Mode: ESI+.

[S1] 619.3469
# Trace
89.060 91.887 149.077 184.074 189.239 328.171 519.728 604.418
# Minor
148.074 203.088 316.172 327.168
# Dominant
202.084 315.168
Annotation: [M+Na]+ of C33H48N4O6, probably Stercobilinogen, CCC1C(=O)NC(Cc2[nH]c(Cc3[nH]c(CC4NC(=O)C(C)C4CC)c(C)c3CCC(=O)O)c(CCC(=O)O)c2C)C1C. Estimated probability 0.77. Retention time: 4.5 min.
Chance of each structure for C33H48N4O6 [M+Na]+: 0.77 Stercobilinogen, CCC1C(=O)NC(Cc2[nH]c(Cc3[nH]c(CC4NC(=O)C(C)C4CC)c(C)c3CCC(=O)O)c(CCC(=O)O)c2C)C1C; 0.23 something else
Fragment ions: 315.168 = C16H24N2NaO3+; 202.084 = C10H13NNaO2+; 148.074 = C7H11NNaO+

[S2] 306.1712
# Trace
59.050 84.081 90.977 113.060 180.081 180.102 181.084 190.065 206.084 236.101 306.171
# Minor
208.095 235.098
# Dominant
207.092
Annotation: Ion C18H20N5+, likely [M+H]+ of C18H19N5; structure open. Estimated probability 0.75. Retention time: 4.5 min.
Chance of each structure for C18H19N5 [M+H]+: 0.06 C=CCN(C)Cc1ccc(-c2ccccc2-c2nn[nH]n2)cc1 (in silico); 0.05 CC(C)C=NCc1ccc(-c2ccccc2-c2nn[nH]n2)cc1; 0.89 something else
Fragment ions: 306.171 = C18H20N5+ (precursor); 235.098 = C14H11N4+ (C4H9N lost); 207.092 = C14H11N2+ (C4H9N3 lost); 180.081 = C13H10N+; 84.081 = C5H10N+

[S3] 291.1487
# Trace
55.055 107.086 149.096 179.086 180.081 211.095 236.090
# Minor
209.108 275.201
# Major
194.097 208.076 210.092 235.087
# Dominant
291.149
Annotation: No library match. Candidate ion formulas, none certain: C19H19N2O+, score 0.23. Losses from the precursor: C4H8 to 235.087. By mass alone: 149.096 C10H13O+, 107.086 C8H11+, 55.055 C4H7+. Retention time: 4.5 min.
